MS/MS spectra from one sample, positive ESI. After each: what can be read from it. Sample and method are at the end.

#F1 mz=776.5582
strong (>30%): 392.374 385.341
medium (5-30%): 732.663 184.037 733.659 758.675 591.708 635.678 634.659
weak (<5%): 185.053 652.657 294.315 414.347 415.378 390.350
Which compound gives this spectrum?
Ion formula probably C45H79NO7P+. Some main peaks are unassigned, so the spectrum may be mixed. RT = 59.1 min

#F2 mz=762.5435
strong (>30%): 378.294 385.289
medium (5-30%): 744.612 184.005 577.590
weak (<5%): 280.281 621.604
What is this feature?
The ion is C44H77NO7P+. This scan alone may not settle the call. RT = 56.7 min

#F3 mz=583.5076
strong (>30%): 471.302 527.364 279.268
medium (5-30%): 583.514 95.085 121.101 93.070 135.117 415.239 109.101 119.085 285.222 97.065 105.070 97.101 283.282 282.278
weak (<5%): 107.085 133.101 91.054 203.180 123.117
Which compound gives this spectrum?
Small ions: 121.101 C9H13+, 95.085 C7H11+, 93.070 C7H9+. No confident formula. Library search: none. RT = 55.9 min

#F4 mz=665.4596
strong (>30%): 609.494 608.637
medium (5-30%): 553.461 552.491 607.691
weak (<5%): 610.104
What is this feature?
Ion formula probably C42H64O4P+. What was isolated is the M+2 isotope of that ion. RT = 58.6 min

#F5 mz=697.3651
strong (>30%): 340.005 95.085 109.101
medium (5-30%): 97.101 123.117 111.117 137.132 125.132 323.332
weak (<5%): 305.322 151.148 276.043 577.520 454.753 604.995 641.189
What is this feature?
Small ions: 109.101 C8H13+, 97.101 C7H13+, 95.085 C7H11+. No confident formula. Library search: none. RT = 59.1 min

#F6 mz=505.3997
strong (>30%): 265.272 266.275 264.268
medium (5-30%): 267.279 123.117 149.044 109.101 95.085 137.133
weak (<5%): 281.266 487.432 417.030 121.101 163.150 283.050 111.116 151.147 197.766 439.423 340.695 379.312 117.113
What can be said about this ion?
Small ions: 149.044 C5H9O5+, 123.117 C9H15+, 109.101 C8H13+. No confident formula. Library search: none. RT = 55.9 min

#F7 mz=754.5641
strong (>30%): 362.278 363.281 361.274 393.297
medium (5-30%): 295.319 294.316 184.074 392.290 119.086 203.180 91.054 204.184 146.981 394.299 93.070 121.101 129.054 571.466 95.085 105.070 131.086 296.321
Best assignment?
Small ions: 119.086 C9H11+, 93.070 C7H9+, 91.054 C7H7+. Commonly read as 91.054 (benzyl or tropylium), though other structures fit. No confident formula. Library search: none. RT = 58.8 min

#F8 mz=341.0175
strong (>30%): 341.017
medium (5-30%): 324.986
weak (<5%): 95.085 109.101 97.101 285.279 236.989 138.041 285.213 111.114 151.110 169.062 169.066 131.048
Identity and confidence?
Small ions: 109.101 C8H13+, 97.101 C7H13+, 95.085 C7H11+. Tentative formulas, best first: C14H14ClN2O2S2+ (60% of fragment height). Top candidate: [M+H]+ of C14H13ClN2O2S2. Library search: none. RT = 55.5 min

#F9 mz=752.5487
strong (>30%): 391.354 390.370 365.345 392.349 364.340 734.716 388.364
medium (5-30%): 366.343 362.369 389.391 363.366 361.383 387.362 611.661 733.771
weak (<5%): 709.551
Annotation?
Ion formula probably C43H77NO7P+. What was isolated is the M+2 isotope of that ion. RT = 56.1 min

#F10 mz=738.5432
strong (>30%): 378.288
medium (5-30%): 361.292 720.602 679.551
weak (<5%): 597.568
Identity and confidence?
The ion is C42H77NO7P+. Class: Glycerophospholipids. This scan alone may not settle the call. Estimated probability 0.98. RT = 56.9 min

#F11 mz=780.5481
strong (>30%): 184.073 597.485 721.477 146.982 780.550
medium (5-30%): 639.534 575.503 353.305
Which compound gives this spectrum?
Ion formula probably C42H80NNaO8P+. Class: Glycerophospholipids. Estimated probability 0.64. RT = 55.8 min

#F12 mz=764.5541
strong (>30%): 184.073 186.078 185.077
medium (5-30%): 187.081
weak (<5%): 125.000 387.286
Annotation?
Ion formula probably C44H79NO7P+. Estimated probability 0.61. RT = 57.7 min

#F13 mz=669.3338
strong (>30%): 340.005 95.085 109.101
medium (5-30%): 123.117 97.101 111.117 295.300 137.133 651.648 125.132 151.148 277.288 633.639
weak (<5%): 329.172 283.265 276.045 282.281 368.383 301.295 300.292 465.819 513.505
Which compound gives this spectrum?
Small ions: 123.117 C9H15+, 109.101 C8H13+, 95.085 C7H11+. No confident formula. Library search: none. RT = 56.3 min

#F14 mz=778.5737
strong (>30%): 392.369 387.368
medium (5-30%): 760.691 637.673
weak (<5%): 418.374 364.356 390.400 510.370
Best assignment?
Ion formula probably C45H81NO7P+. Some main peaks are unassigned, so the spectrum may be mixed. RT = 59.0 min

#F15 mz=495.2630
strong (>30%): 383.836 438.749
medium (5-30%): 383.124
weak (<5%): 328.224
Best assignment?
The ion is C30H40O4P+. This scan alone may not settle the call. Some main peaks are unassigned, so the spectrum may be mixed. RT = 58.7 min

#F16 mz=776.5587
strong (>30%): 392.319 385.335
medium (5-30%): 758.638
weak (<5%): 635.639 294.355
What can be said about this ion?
The ion is C45H79NO7P+. Class: Glycerophospholipids. This scan alone may not settle the call. Estimated probability 0.94. RT = 58.0 min

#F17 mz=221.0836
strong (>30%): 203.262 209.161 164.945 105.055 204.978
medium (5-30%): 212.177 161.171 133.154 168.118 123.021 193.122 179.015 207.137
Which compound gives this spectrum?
Likely siloxane background ion. This scan alone may not settle the call. Estimated probability 0.93. RT = 58.9 min

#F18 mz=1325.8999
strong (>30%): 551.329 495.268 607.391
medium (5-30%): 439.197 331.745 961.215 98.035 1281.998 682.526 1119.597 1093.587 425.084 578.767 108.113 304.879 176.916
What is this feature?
The ion is C84H127O8P2+. Another ion of the same compound would help confirm this. Some main peaks are unassigned, so the spectrum may be mixed. RT = 58.7 min

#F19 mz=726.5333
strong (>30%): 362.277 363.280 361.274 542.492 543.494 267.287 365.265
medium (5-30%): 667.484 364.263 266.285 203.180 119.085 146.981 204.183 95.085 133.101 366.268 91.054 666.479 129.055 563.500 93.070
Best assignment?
Ion formula probably C41H75NO7P+. What was isolated is the M+2 isotope of that ion. Estimated probability 0.61. RT = 55.7 min

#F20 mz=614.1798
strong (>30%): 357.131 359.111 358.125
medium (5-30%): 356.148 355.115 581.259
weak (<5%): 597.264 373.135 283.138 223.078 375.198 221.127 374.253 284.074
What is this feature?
Tentative formulas, best first: C29H32N3O10S+ (84% of fragment height). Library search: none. RT = 58.6 min

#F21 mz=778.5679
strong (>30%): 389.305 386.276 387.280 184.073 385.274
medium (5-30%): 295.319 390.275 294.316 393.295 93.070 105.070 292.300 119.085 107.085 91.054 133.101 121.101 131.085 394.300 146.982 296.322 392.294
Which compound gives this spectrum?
Small ions: 119.085 C9H11+, 105.070 C8H9+, 93.070 C7H9+. No confident formula. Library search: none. RT = 58.1 min

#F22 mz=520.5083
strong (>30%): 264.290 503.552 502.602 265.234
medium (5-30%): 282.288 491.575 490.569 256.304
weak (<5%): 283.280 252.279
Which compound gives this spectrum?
The ion is C34H66NO2+. This scan alone may not settle the call. Some main peaks are unassigned, so the spectrum may be mixed. RT = 55.8 min

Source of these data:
Sample origin: Homo sapiens
Instrument: LTQ Orbitrap Velos
Preparation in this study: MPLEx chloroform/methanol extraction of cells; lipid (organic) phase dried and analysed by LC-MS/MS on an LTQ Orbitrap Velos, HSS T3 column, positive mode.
Treatment: mock infection (no virus)
Material: primary lung fibroblasts
Time: 0 h
Method: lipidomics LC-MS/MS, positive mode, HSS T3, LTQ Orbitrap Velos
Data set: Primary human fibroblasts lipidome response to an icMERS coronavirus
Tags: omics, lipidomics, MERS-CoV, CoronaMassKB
